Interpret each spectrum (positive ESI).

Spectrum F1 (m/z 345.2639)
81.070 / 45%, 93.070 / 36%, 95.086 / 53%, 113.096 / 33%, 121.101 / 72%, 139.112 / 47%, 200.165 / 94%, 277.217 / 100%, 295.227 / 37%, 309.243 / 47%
A weak lead: FA 18:1;O3 methyl ester, C19H36O5, [M+H]+. RT 580 s.
Annotated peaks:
  81.070 = C6H9+
  93.070 = C7H9+
  95.086 = C7H11+
  113.096 = C7H13O+
  121.101 = C9H13+
  139.112 = C9H15O+
  277.217 = C18H29O2+ (CH8O3 lost)
  295.227 = C18H31O3+ (CH6O2 lost)
  309.243 = C19H33O3+ (2 H2O lost)

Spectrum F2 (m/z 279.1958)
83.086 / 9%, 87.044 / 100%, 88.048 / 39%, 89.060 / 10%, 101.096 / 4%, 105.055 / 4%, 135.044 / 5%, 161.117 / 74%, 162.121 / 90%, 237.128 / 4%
C17H27O3+; most likely C17H26O3 as [M+H]+. No structure assigned. RT 581 s.
Annotated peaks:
  83.086 = C6H11+ (C11H16O3 lost)
  87.044 = C4H7O2+ (C13H20O lost)
  101.096 = C6H13O+ (C11H14O2 lost)
  105.055 = C4H9O3+ (C13H18 lost)
  135.044 = C8H7O2+ (C9H20O lost)
  161.117 = C8H17O3+ (C9H10 lost)

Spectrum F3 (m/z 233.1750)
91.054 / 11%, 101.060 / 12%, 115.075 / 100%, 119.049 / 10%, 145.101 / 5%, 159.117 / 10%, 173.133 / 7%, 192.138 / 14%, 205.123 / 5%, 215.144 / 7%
C12H25O4+; most likely C12H24O4 as [M+H]+. No structure assigned. RT 581 s.
Annotated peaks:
  91.054 = C7H7+ (C5H18O4 lost)
  101.060 = C5H9O2+ (C7H16O2 lost)
  115.075 = C6H11O2+ (C6H14O2 lost)
  145.101 = C11H13+ (CH12O4 lost)

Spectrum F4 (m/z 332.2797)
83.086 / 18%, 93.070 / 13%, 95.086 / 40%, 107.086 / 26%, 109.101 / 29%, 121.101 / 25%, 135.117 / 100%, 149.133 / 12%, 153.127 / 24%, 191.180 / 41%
C18H38NO4+; most likely C18H34O4 as [M+NH4]+. No structure assigned. RT 583 s.
Annotated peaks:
  83.086 = C6H11+
  93.070 = C7H9+
  95.086 = C7H11+
  107.086 = C8H11+
  109.101 = C8H13+
  121.101 = C9H13+
  135.117 = C10H15+ (C8H23NO4 lost)
  149.133 = C11H17+ (C7H21NO4 lost)
  153.127 = C10H17O+ (C8H21NO3 lost)
Ranked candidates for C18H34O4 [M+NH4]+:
  0.29 CC(C)CC(C)(C#CC(C)(CC(C)C)OCCO)OCCO
  0.71 other

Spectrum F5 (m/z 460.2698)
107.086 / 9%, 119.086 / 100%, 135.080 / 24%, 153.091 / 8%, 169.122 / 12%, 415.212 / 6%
Tentative composition C26H38NO6+. A better scan would help confirm this. RT 585 s.
Annotated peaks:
  107.086 = C8H11+
  119.086 = C9H11+
  135.080 = C9H11O+
  153.091 = C9H13O2+
  169.122 = C10H17O2+
  415.212 = C24H31O6+ (C2H7N lost)

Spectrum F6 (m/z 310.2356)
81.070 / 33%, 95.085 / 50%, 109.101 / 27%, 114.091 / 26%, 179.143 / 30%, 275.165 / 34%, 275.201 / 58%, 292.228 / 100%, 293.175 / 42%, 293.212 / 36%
The ion is C16H33NNaO3+. Another ion of the same compound would help confirm this. RT 587 s.
Annotated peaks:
  81.070 = C6H9+
  95.085 = C7H11+
  109.101 = C8H13+
  114.091 = C6H12NO+ (C10H21NaO2 lost)

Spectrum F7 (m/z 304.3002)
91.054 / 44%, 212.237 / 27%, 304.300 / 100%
Benzododecinium, CCCCCCCCCCCC[N+](C)(C)Cc1ccccc1 or a close isomer (C21H38N, [M]+). Class: Benzene and substituted derivatives. RT 589 s.
Annotated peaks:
  91.054 = C7H7+
  212.237 = C14H30N+ (C7H8 lost)
  304.300 = precursor
Ranked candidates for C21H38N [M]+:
  0.97 Benzododecinium, CCCCCCCCCCCC[N+](C)(C)Cc1ccccc1
  0.03 other

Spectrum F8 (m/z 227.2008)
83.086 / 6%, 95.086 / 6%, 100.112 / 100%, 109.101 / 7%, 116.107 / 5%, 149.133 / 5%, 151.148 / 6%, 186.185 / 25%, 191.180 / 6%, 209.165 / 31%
The ion is C14H27O2+. A better scan would help confirm this. Some main peaks are unassigned, so the spectrum may be mixed. RT 589 s.

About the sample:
Mass spectrometer: Q Exactive
Run type: blank
Title: Moorea2021 Diel PearlJam Recharge
